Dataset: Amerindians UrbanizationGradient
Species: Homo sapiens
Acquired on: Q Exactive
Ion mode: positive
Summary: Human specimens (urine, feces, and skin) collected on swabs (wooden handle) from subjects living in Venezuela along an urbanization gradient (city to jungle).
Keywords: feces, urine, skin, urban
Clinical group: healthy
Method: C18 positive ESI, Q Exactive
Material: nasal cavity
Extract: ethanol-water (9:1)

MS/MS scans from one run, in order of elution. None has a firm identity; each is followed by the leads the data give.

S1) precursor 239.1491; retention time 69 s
89.060;100 "C4H9O2+" | 133.086;37 "C6H13O3+" | 221.081;10 | 95.049;9 "C6H7O+" | 179.070;8 | 239.149;7 "C10H23O6+ precursor" | 81.070;6 "C6H9+" | 111.081;6 "C7H11O+" | 99.044;6 "C5H7O2+" | 221.118;6 | 95.086;6 "C7H11+" | 123.080;5 | 84.960;5 | 216.055;5 | 153.091;5 "C9H13O2+" | 119.086;5 "C9H11+" | 175.076;5 | 109.065;5 "C7H9O+"
Interpretation: [M+H]+ of C10H22O6; a weak lead is pentaethylene glycol, OCCOCCOCCOCCOCCO or something close to it. Estimated probability 0.58.
Chance of each structure for C10H22O6 [M+H]+: pentaethylene glycol, OCCOCCOCCOCCOCCO: 0.43; something else: 0.57

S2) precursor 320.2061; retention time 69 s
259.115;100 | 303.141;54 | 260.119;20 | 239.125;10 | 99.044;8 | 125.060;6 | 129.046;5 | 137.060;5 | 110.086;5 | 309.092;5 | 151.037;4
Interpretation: Ion formula probably C15H30NO6+. Another ion of the same compound would help confirm this. Some main peaks are unassigned, so the spectrum may be mixed.

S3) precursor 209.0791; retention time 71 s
84.960;100 | 89.060;79 "C4H9O2+" | 209.079;64 "C9H14NaO4+ precursor" | 59.050;59 "C3H7O+" | 103.076;47 "C5H11O2+" | 143.997;39 | 109.065;36 "C7H9O+" | 151.076;29 "C9H11O2+" | 149.096;24 | 123.081;23 | 133.086;21 "C6H13O3+" | 55.018;21 "C3H3O+" | 95.049;21 "C6H7O+" | 102.970;21 | 177.055;19 | 93.070;19 "C7H9+" | 99.044;18 "C5H7O2+" | 107.086;18 "C8H11+"
Interpretation: Ion formula probably C9H14NaO4+. Another ion of the same compound would help confirm this. Estimated probability 0.56.
